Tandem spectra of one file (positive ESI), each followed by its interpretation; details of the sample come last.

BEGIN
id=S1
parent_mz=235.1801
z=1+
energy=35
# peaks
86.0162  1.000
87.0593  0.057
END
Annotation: Ion formula probably C14H23N2O+. Retention 2148 s.

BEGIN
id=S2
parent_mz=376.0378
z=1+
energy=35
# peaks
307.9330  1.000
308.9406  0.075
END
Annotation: Ion formula probably C15H17Cl3N3O2+. This scan alone may not settle the call. Some main peaks are unassigned, so the spectrum may be mixed. Retention 2148 s.

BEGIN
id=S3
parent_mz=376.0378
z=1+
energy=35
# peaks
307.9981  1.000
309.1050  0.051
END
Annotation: Tentatively Prochloraz, CCCN(CCOc1c(Cl)cc(Cl)cc1Cl)C(=O)n1ccnc1 (C15H16Cl3N3O2, [M+H]+). This scan alone may not settle the call. Retention 2146 s.
Possible structures for C15H16Cl3N3O2 [M+H]+ (probability): 68% Prochloraz, CCCN(CCOc1c(Cl)cc(Cl)cc1Cl)C(=O)n1ccnc1; 32% not listed

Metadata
Species named by the depositors: Cucurbita maxima
MS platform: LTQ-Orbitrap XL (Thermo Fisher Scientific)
Sample: organism: Cucurbita maxima; tissue: fruit; treatment: boiled; isolate: KDRI2022_SE67_CM0001
Data set: LC-MS analysis of boiled squash
